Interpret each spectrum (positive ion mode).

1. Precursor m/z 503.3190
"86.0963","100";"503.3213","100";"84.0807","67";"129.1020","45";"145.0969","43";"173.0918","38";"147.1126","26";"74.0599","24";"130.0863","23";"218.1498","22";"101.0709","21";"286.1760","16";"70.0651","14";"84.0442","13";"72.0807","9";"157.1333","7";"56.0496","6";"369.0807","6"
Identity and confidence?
By mass alone: 173.0918 C7H13N2O3+, 157.1333 C8H17N2O+, 147.1126 C6H15N2O2+, 145.0969 C6H13N2O2+, 130.0863 C6H12NO2+, 129.1020 C6H13N2O+, 101.0709 C4H9N2O+, 86.0963 C5H12N+, 84.0807 C5H10N+, 84.0442 C4H6NO+, 74.0599 C3H8NO+, 72.0807 C4H10N+, 70.0651 C4H8N+, 56.0496 C3H6N+. Commonly read as 86.0963 (leucine or isoleucine immonium), 84.0807 (lysine or pipecolate immonium), though other structures fit. Eluted at 1.3 min.

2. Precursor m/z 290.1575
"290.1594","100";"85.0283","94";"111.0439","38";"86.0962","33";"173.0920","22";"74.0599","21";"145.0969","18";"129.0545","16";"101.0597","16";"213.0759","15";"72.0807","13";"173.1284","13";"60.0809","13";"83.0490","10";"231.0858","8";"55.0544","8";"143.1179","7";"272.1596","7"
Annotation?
By mass alone: 173.1284 C8H17N2O2+, 145.0969 C6H13N2O2+, 143.1179 C7H15N2O+, 86.0962 C5H12N+, 85.0283 C4H5O2+, 83.0490 C5H7O+, 74.0599 C3H8NO+, 72.0807 C4H10N+, 60.0809 C3H10N+, 55.0544 C4H7+. Commonly read as 86.0962 (leucine or isoleucine immonium), 85.0283 (the acylcarnitine marker), though other structures fit. Eluted at 1.5 min.

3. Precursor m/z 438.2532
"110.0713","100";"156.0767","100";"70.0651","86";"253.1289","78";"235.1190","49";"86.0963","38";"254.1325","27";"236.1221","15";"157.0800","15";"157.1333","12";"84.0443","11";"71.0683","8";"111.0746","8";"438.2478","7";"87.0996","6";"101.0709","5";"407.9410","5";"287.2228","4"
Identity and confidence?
Ion C20H33N6O5+, likely [M+H]+ of C20H32N6O5; structure open. Class: Polypeptides. What was isolated is the M+1 isotope of that ion. (p = 0.87). Eluted at 2.6 min.

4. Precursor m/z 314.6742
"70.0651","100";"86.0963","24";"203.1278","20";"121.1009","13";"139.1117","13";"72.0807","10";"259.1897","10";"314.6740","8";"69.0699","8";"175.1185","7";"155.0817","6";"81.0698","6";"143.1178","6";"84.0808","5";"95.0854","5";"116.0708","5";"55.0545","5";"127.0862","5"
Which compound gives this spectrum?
By mass alone: 95.0854 C7H11+, 86.0963 C5H12N+, 84.0808 C5H10N+, 81.0698 C6H9+, 72.0807 C4H10N+, 70.0651 C4H8N+, 69.0699 C5H9+. Commonly read as 86.0963 (leucine or isoleucine immonium), 70.0651 (proline immonium), though other structures fit. Eluted at 2.9 min.

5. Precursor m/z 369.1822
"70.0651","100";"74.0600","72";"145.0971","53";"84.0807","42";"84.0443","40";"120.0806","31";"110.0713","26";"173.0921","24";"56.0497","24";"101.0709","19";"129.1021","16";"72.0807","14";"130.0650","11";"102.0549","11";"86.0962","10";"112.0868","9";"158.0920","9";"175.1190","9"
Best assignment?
By mass alone: 173.0921 C7H13N2O3+, 158.0920 C6H12N3O2+, 145.0971 C6H13N2O2+, 130.0650 C9H8N+, 129.1021 C6H13N2O+, 120.0806 C8H10N+, 112.0868 C5H10N3+, 110.0713 C5H8N3+, 102.0549 C4H8NO2+, 101.0709 C4H9N2O+, 86.0962 C5H12N+, 84.0807 C5H10N+, 84.0443 C4H6NO+, 74.0600 C3H8NO+, 72.0807 C4H10N+, 70.0651 C4H8N+, 56.0497 C3H6N+. Commonly read as 120.0806 (phenylalanine immonium), 110.0713 (histidine immonium), 84.0807 (lysine or pipecolate immonium), though other structures fit. Eluted at 3.0 min.

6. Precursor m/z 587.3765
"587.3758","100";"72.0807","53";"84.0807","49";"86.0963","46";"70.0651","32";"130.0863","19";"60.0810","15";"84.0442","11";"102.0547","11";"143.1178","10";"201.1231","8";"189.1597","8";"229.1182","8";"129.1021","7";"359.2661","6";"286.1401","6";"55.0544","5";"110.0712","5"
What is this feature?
By mass alone: 143.1178 C7H15N2O+, 130.0863 C6H12NO2+, 129.1021 C6H13N2O+, 110.0712 C5H8N3+, 102.0547 C4H8NO2+, 86.0963 C5H12N+, 84.0807 C5H10N+, 84.0442 C4H6NO+, 72.0807 C4H10N+, 70.0651 C4H8N+, 60.0810 C3H10N+, 55.0544 C4H7+. Commonly read as 86.0963 (leucine or isoleucine immonium), 84.0807 (lysine or pipecolate immonium), 84.0442 (glutamate or glutamine fragment), though other structures fit. Tentative formulas, best first: C27H51N6O8+ (100% of fragment height). Eluted at 3.1 min.

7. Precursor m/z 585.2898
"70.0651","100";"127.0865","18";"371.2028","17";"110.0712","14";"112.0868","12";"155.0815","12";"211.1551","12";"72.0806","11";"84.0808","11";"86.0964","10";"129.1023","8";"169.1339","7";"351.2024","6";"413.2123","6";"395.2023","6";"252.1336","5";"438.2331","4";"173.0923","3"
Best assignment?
Ion C25H41N6O10+, likely [M+H]+ of C25H40N6O10; structure open. This scan alone may not settle the call. (p = 0.88). Eluted at 3.2 min.
Candidates for C25H40N6O10 [M+H]+, with the chance of each: CC(C)C(NC(=O)C1CCCN1C(=O)C1CCCN1C(=O)CN)C(=O)NC(CO)C(=O)NC(CCC(=O)O)C(=O)O (in silico) 17%; other 83%
Peak assignments: m/z 70.0651 C4H8N+; m/z 72.0806 C4H10N+; m/z 84.0808 C5H10N+; m/z 86.0964 C5H12N+; m/z 110.0712 C5H8N3+; m/z 112.0868 C5H10N3+; m/z 127.0865 C6H11N2O+; m/z 129.1023 C6H13N2O+; m/z 155.0815 C7H11N2O2+; m/z 169.1339 C9H17N2O+; m/z 211.1551 C10H19N4O+; m/z 252.1336 C12H18N3O3+; m/z 351.2024 C17H27N4O4+

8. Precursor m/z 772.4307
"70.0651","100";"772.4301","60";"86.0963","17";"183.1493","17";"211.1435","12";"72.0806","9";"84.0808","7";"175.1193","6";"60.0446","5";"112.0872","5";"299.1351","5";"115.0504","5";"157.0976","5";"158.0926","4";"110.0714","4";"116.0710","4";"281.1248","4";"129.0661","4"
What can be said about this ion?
By mass alone: 115.0504 C4H7N2O2+, 112.0872 C5H10N3+, 86.0963 C5H12N+, 84.0808 C5H10N+, 72.0806 C4H10N+, 70.0651 C4H8N+, 60.0446 C2H6NO+. Commonly read as 70.0651 (proline immonium), though other structures fit. Eluted at 3.3 min.

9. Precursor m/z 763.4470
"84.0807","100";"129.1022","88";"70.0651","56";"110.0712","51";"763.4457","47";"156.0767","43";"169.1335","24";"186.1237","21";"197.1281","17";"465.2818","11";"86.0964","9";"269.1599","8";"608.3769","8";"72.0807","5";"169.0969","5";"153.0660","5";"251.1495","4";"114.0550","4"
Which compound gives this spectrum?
By mass alone: 169.1335 C9H17N2O+, 156.0767 C6H10N3O2+, 129.1022 C6H13N2O+, 110.0712 C5H8N3+, 86.0964 C5H12N+, 84.0807 C5H10N+, 72.0807 C4H10N+, 70.0651 C4H8N+. Commonly read as 110.0712 (histidine immonium), 84.0807 (lysine or pipecolate immonium), 70.0651 (proline immonium), though other structures fit. Eluted at 3.4 min.

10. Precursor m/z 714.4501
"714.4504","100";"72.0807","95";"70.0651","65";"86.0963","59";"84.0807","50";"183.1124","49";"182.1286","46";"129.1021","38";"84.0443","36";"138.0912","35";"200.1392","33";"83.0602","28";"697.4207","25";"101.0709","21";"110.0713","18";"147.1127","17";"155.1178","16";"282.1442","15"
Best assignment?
Tentative formulas, best first: C34H65N3NaO11+ (96% of fragment height); C36H64N3O11+ (96% of fragment height); C40H64N3O6S+ (96% of fragment height). The first would be C34H65N3O11 as [M+Na]+. If C34H65N3NaO11+: assigned ions: 282.1442 C13H20N3O4+, 200.1392 C9H18N3O2+, 183.1124 C9H15N2O2+, 182.1286 C9H16N3O+, 155.1178 C8H15N2O+, 147.1127 C6H15N2O2+, 138.0912 C8H12NO+, 129.1021 C6H13N2O+, 110.0713 C5H8N3+, 101.0709 C4H9N2O+, 86.0963 C5H12N+, 84.0807 C5H10N+, 84.0443 C4H6NO+, 83.0602 C4H7N2+, 72.0807 C4H10N+, 70.0651 C4H8N+. Eluted at 3.5 min.

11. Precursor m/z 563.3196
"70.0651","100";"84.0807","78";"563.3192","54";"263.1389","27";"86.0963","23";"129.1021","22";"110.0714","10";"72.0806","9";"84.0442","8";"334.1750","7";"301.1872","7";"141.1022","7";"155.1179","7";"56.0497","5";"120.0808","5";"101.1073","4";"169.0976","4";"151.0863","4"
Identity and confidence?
Ion C30H44N4NaO5+, likely [M+Na]+ of C30H44N4O5; structure open. Another ion of the same compound would help confirm this. (p = 0.71). Eluted at 3.5 min.
Peak assignments: m/z 56.0497 C3H6N+; m/z 70.0651 C4H8N+; m/z 72.0806 C4H10N+; m/z 84.0442 C4H6NO+; m/z 84.0807 C5H10N+; m/z 86.0963 C5H12N+; m/z 101.1073 C5H13N2+; m/z 110.0714 C5H8N3+; m/z 120.0808 C8H10N+; m/z 129.1021 C6H13N2O+; m/z 141.1022 C7H13N2O+; m/z 155.1179 C8H15N2O+; m/z 169.0976 C8H13N2O2+; m/z 263.1389 C14H19N2O3+; m/z 334.1750 C17H24N3O4+; m/z 563.3192 C30H44N4NaO5+ precursor

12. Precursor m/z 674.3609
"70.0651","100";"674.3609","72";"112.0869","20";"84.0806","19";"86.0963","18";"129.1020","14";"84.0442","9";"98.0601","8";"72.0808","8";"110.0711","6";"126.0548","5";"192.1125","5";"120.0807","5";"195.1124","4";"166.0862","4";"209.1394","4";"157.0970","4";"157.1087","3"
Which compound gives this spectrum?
By mass alone: 129.1020 C6H13N2O+, 126.0548 C6H8NO2+, 112.0869 C5H10N3+, 110.0711 C5H8N3+, 98.0601 C5H8NO+, 86.0963 C5H12N+, 84.0806 C5H10N+, 84.0442 C4H6NO+, 72.0808 C4H10N+, 70.0651 C4H8N+. Commonly read as 86.0963 (leucine or isoleucine immonium), 84.0806 (lysine or pipecolate immonium), 70.0651 (proline immonium), though other structures fit. Eluted at 3.5 min.

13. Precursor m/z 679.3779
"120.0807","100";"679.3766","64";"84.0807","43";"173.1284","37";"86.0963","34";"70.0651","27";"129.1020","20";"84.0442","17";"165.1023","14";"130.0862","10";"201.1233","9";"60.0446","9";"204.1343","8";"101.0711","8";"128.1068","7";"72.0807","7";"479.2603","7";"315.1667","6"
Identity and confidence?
By mass alone: 173.1284 C8H17N2O2+, 165.1023 C9H13N2O+, 130.0862 C6H12NO2+, 129.1020 C6H13N2O+, 128.1068 C7H14NO+, 120.0807 C8H10N+, 101.0711 C4H9N2O+, 86.0963 C5H12N+, 84.0807 C5H10N+, 84.0442 C4H6NO+, 72.0807 C4H10N+, 70.0651 C4H8N+, 60.0446 C2H6NO+. Commonly read as 120.0807 (phenylalanine immonium), 86.0963 (leucine or isoleucine immonium), 84.0807 (lysine or pipecolate immonium), though other structures fit. Tentative formulas, best first: C35H55N2O11+ (93% of fragment height). Eluted at 3.5 min.

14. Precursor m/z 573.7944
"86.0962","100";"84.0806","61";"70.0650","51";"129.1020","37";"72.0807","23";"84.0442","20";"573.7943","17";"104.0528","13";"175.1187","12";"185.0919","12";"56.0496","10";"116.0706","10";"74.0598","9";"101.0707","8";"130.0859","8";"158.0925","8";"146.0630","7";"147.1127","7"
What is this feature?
By mass alone: 158.0925 C6H12N3O2+, 147.1127 C6H15N2O2+, 130.0859 C6H12NO2+, 129.1020 C6H13N2O+, 116.0706 C5H10NO2+, 101.0707 C4H9N2O+, 86.0962 C5H12N+, 84.0806 C5H10N+, 84.0442 C4H6NO+, 74.0598 C3H8NO+, 72.0807 C4H10N+, 70.0650 C4H8N+, 56.0496 C3H6N+. Commonly read as 86.0962 (leucine or isoleucine immonium), 84.0806 (lysine or pipecolate immonium), 84.0442 (glutamate or glutamine fragment), though other structures fit. Eluted at 3.6 min.

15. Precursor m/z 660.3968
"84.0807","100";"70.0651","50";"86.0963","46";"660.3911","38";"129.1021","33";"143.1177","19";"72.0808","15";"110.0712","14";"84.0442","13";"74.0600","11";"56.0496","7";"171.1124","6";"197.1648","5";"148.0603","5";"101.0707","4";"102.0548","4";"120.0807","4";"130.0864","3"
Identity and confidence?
By mass alone: 171.1124 C8H15N2O2+, 143.1177 C7H15N2O+, 129.1021 C6H13N2O+, 110.0712 C5H8N3+, 86.0963 C5H12N+, 84.0807 C5H10N+, 84.0442 C4H6NO+, 74.0600 C3H8NO+, 72.0808 C4H10N+, 70.0651 C4H8N+, 56.0496 C3H6N+. Commonly read as 86.0963 (leucine or isoleucine immonium), 84.0807 (lysine or pipecolate immonium), 70.0651 (proline immonium), though other structures fit. Eluted at 3.6 min.

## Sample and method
Species: Mus musculus
MS platform: Q Exactive
Study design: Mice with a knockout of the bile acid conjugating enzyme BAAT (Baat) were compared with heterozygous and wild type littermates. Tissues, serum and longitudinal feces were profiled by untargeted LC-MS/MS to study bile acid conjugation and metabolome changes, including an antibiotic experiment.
Run details: genotype: Baat knockout; extract: 70% methanol; material: duodenum
Project: BAAT knockout mouse metabolome
Keywords: Mouse, bile acid, BAAT
